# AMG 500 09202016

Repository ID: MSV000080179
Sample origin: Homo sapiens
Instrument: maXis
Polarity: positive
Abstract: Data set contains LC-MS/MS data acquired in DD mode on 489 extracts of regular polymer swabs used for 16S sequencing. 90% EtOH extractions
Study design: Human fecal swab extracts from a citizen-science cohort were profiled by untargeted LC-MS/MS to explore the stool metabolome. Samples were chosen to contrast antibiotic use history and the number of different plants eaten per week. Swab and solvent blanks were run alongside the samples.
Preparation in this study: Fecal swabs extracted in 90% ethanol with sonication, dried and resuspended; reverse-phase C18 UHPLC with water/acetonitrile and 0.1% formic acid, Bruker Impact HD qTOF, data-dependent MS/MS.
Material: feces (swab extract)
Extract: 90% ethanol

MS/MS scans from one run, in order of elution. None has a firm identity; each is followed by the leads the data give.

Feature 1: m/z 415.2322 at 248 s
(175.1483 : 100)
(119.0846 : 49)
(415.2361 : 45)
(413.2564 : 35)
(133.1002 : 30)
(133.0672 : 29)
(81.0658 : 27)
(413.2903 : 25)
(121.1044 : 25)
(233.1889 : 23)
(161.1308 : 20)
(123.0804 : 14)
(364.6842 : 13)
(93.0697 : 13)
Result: Ion formula probably C21H35O8+. A better scan would help confirm this.
Peaks:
- 93.0697 = C7H9+
- 119.0846 = C9H11+
- 123.0804 = C8H11O+
- 133.1002 = C10H13+
- 161.1308 = C12H17+
- 175.1483 = C13H19+
- 233.1889 = C16H25O+

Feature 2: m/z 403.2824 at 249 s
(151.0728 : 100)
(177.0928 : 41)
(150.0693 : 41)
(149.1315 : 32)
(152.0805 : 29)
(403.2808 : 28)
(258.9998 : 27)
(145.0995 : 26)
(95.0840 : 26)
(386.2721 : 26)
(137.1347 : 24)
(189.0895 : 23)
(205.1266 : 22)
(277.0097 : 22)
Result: Ion formula probably C25H39O4+. A better scan would help confirm this. Some main peaks are unassigned, so the spectrum may be mixed.

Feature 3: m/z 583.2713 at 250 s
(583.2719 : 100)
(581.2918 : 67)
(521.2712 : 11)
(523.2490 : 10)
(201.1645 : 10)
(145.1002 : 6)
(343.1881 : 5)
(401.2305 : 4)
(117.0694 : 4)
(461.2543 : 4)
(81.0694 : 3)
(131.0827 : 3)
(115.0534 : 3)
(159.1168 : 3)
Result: Mass differences fit C2H4O2 to 523.2490. Small ions: 145.1002 C11H13+, 117.0694 C9H9+, 81.0694 C6H9+.

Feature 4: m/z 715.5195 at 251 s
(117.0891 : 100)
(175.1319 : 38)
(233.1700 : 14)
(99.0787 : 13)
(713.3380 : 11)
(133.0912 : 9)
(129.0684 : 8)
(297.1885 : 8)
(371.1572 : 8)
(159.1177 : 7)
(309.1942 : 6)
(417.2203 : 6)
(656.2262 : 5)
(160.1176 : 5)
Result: Composition C36H75O13+; not identified further. Some main peaks are unassigned, so the spectrum may be mixed.

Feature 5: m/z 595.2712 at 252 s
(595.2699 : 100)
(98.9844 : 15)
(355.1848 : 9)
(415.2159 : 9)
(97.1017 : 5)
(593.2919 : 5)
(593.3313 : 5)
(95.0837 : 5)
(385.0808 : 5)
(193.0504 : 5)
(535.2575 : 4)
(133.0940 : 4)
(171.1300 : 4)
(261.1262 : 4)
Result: Small ions: 97.1017 C7H13+.

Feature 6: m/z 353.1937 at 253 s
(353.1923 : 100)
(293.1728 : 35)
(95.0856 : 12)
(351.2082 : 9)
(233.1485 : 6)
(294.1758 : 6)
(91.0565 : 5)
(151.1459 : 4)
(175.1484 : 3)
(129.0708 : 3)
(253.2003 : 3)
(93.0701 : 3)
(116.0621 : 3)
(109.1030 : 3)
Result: Ion formula probably C17H30NaO6+.
Peaks:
- 93.0701 = C7H9+
- 95.0856 = C7H11+
- 175.1484 = C13H19+
- 233.1485 = C13H22NaO2+
- 293.1728 = C17H25O4+ (loss of H5NaO2)
- 353.1923 = C17H30NaO6+ (precursor)

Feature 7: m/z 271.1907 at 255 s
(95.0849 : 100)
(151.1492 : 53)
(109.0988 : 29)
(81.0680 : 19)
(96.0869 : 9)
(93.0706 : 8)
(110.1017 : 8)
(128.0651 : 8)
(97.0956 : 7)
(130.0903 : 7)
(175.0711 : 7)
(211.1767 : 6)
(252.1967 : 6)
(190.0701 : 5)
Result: Composition C15H27O4+; not identified further. A better scan would help confirm this.

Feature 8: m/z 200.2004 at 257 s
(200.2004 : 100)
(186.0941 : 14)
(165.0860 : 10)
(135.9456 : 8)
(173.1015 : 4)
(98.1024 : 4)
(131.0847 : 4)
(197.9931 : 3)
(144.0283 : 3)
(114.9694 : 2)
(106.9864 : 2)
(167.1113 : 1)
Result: Ion formula probably C12H26NO+.

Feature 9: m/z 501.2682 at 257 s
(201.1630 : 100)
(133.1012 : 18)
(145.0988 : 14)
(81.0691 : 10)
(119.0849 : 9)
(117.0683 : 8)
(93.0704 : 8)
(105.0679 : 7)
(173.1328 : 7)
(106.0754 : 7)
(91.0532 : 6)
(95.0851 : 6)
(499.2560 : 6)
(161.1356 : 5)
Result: C25H41O10+; most likely C25H40O10 as [M+H]+. No structure assigned.
Peaks:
- 81.0691 = C6H9+
- 91.0532 = C7H7+
- 93.0704 = C7H9+
- 95.0851 = C7H11+
- 117.0683 = C9H9+
- 119.0849 = C9H11+
- 133.1012 = C10H13+
- 201.1630 = C15H21+

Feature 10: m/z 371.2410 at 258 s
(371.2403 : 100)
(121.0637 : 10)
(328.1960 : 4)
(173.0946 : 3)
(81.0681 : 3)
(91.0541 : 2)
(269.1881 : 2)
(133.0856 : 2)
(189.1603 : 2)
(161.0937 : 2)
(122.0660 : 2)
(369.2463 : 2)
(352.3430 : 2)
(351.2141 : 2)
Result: Small ions: 133.0856 C6H13O3+, 91.0541 C7H7+.

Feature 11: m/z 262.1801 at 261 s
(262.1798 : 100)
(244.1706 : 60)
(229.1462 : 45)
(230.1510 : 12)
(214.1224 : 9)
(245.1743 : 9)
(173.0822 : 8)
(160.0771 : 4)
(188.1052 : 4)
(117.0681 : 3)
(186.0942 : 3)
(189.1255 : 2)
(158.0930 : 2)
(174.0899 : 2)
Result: Composition C16H24NO2+; not identified further. A better scan would help confirm this.

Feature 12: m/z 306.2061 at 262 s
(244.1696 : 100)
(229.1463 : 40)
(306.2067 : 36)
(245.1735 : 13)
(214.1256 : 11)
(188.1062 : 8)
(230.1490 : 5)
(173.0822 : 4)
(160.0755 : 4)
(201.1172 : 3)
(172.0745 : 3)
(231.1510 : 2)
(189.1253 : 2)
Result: C18H28NO3+; most likely C18H27NO3 as [M+H]+. No structure assigned.
Peaks:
- 188.1062 = C12H14NO+
- 229.1463 = C15H19NO+•
- 244.1696 = C16H22NO+ (loss of C2H6O2)
- 306.2067 = C18H28NO3+ (precursor)

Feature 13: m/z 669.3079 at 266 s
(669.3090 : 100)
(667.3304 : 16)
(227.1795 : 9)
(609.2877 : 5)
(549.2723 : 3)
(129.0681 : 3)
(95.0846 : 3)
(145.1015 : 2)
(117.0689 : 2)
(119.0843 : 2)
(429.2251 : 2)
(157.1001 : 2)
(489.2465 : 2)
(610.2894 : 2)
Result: Ion formula probably C31H50NaO14+.
Peaks:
- 95.0846 = C7H11+
- 117.0689 = C9H9+
- 119.0843 = C9H11+
- 157.1001 = C12H13+
- 227.1795 = C17H23+
- 429.2251 = C23H34NaO6+
- 489.2465 = C25H38NaO8+
- 669.3090 = C31H50NaO14+ (precursor)

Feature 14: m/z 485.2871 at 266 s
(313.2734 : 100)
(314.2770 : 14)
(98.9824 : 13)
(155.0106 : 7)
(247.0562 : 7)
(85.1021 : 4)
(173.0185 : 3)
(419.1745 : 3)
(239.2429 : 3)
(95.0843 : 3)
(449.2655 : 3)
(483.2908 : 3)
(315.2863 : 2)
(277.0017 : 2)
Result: A weak lead: LPG 16:0, C22H45O9P, [M+H]+.
Peaks:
- 155.0106 = C3H8O5P+
- 247.0562 = C6H16O8P+
- 313.2734 = C19H37O3+

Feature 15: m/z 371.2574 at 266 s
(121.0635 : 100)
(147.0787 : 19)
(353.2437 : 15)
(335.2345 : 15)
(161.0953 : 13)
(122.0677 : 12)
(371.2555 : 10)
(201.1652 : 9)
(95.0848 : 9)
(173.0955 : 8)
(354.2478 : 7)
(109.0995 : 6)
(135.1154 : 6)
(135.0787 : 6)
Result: Tentatively 3-Oxochola-1,4-dien-24-oic Acid, CC(CCC(=O)O)C1CCC2C3CCC4=CC(=O)C=CC4(C)C3CCC12C (C24H34O3, [M+H]+). Likely class: Steroids and steroid derivatives.
Peaks:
- 95.0848 = C7H11+
- 121.0635 = C8H9O+
- 135.1154 = C10H15+
- 147.0787 = C10H11O+
- 161.0953 = C11H13O+
- 173.0955 = C12H13O+
- 335.2345 = C24H31O+ (loss of 2 H2O)
- 353.2437 = C24H33O2+ (loss of H2O)
- 371.2555 = C24H35O3+ (precursor)
Chance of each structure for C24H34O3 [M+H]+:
- 0.62 3-Oxochola-1,4-dien-24-oic Acid, CC(CCC(=O)O)C1CCC2C3CCC4=CC(=O)C=CC4(C)C3CCC12C
- 0.38 something else

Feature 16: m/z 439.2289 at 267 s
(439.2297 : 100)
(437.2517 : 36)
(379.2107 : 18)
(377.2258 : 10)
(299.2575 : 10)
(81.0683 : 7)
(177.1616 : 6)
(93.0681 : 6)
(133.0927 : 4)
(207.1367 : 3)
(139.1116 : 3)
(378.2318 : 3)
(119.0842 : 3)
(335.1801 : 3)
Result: Ion formula probably C21H36NaO8+. A better scan would help confirm this.

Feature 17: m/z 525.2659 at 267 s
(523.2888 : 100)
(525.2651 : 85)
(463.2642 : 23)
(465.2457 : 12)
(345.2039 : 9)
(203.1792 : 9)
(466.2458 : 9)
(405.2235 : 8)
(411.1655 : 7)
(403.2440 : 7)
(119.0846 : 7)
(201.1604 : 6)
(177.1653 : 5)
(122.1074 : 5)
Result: Ion formula probably C25H42NaO10+. This ion alone may not settle the call.

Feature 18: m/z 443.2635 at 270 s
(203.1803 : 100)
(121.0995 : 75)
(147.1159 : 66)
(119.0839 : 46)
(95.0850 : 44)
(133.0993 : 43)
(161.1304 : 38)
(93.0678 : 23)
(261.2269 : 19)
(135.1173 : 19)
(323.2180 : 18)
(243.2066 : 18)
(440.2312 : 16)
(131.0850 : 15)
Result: Ion formula probably C23H39O8+. Some main peaks are unassigned, so the spectrum may be mixed.

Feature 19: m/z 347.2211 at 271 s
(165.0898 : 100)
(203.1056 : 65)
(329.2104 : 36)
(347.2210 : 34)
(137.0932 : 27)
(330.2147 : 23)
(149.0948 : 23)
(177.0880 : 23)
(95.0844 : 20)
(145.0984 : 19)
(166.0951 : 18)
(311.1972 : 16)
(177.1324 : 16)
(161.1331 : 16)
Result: C21H31O4+; most likely C21H30O4 as [M+H]+. No structure assigned.
Peaks:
- 95.0844 = C7H11+
- 149.0948 = C10H13O+
- 165.0898 = C10H13O2+
- 203.1056 = C13H15O2+
- 311.1972 = C21H27O2+ (loss of 2 H2O)
- 329.2104 = C21H29O3+ (loss of H2O)
- 347.2210 = C21H31O4+ (precursor)
Chance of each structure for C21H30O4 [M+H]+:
- 0.38 CCOC(=O)C(C)=CCCC1(C)CCc2c(C)c(O)c(C)c(C)c2O1
- 0.16 7'-carboxy-alpha-tocotrienol, CC(=CCCC1(C)CCc2c(C)c(O)c(C)c(C)c2O1)CCC(=O)O
- 0.05 CCOC(=O)C(C)=CCCC(C)=CCc1c(C)c(O)c(C)c(C)c1O
- 0.41 something else

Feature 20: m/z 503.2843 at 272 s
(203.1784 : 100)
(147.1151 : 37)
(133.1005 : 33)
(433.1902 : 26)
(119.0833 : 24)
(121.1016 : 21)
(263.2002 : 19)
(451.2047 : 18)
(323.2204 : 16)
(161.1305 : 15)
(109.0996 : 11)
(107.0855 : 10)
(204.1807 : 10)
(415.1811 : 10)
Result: Mass differences fit C6H12O6 to 323.2204. Small ions: 133.1005 C10H13+, 107.0855 C8H11+.

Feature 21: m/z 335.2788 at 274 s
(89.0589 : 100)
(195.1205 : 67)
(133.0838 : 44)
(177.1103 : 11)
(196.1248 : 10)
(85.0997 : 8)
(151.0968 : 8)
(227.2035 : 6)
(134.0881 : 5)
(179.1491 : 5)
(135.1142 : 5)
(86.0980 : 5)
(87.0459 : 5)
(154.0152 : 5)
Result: C18H39O5+; most likely C18H38O5 as [M+H]+. No structure assigned. A better scan would help confirm this.
Peaks:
- 195.1205 = C8H19O5+
Chance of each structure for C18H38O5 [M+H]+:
- 0.10 2-[2-[2-(2-decoxyethoxy)ethoxy]ethoxy]ethanol, CCCCCCCCCCOCCOCCOCCOCCO
- 0.90 something else

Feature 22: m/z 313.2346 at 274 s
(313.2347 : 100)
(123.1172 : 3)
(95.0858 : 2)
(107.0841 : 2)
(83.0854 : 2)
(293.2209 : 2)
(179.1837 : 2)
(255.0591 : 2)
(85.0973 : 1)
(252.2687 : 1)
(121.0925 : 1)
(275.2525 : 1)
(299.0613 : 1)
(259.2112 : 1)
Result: Small ions: 95.0858 C7H11+, 83.0854 C6H11+.

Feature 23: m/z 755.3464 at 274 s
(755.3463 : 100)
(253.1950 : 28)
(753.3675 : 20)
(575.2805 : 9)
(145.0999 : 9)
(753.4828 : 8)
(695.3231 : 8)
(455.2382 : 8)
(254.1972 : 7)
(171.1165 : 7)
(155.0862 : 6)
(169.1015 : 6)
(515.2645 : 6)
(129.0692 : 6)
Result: Mass differences fit C2H4O2 to 695.3231, C6H12O6 to 575.2805. Small ions: 171.1165 C13H15+, 145.0999 C11H13+, 129.0692 C10H9+.

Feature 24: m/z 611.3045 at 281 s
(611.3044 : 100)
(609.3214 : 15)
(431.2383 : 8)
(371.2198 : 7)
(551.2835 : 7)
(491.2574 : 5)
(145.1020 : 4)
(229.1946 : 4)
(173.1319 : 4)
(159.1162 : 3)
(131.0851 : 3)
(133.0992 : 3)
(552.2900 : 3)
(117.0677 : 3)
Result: Ion formula probably C29H48NaO12+. A better scan would help confirm this.
Peaks:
- 131.0851 = C10H11+
- 159.1162 = C12H15+
- 173.1319 = C13H17+
- 229.1946 = C17H25+
- 371.2198 = C21H32NaO4+
- 431.2383 = C23H36NaO6+
- 491.2574 = C25H40NaO8+
- 551.2835 = C29H43O10+ (loss of H5NaO2)
- 611.3044 = C29H48NaO12+ (precursor)

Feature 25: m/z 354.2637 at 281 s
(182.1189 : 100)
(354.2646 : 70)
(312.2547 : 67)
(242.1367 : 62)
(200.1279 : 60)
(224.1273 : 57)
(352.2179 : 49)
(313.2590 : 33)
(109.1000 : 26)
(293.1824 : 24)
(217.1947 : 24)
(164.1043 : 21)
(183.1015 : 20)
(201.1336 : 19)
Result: Ion formula probably C20H36NO4+.

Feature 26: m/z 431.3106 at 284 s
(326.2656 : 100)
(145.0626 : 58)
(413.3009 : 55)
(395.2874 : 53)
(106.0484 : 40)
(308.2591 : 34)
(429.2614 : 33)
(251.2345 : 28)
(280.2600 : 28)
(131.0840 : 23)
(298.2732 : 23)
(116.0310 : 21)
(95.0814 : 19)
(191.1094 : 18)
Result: Ion formula probably C22H43N2O6+.

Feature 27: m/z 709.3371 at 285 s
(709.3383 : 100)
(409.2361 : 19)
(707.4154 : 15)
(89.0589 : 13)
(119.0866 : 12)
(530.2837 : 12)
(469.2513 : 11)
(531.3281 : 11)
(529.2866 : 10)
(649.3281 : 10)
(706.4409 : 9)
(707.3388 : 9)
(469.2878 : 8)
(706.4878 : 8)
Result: Ion formula probably C34H54NaO14+. A better scan would help confirm this.

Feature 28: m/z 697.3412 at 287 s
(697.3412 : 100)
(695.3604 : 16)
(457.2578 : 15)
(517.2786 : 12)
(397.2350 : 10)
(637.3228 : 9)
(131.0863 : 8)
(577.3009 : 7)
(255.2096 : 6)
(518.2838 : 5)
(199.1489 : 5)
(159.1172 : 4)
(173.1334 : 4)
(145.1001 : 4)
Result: Ion formula probably C35H53O14+. A better scan would help confirm this.
Peaks:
- 145.1001 = C11H13+
- 255.2096 = C19H27+
- 397.2350 = C25H33O4+
- 457.2578 = C27H37O6+
- 517.2786 = C29H41O8+
- 577.3009 = C31H45O10+
- 697.3412 = C35H53O14+ (precursor)

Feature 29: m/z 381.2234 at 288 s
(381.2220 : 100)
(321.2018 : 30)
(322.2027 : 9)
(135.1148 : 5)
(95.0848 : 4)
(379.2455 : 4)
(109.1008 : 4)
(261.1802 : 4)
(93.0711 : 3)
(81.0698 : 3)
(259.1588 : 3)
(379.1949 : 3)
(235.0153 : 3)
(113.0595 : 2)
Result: Ion formula probably C19H34NaO6+. A better scan would help confirm this.
Peaks:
- 81.0698 = C6H9+
- 95.0848 = C7H11+
- 109.1008 = C8H13+
- 113.0595 = C6H9O2+
- 261.1802 = C15H26NaO2+
- 321.2018 = C17H30NaO4+ (loss of C2H4O2)
- 381.2220 = C19H34NaO6+ (precursor)
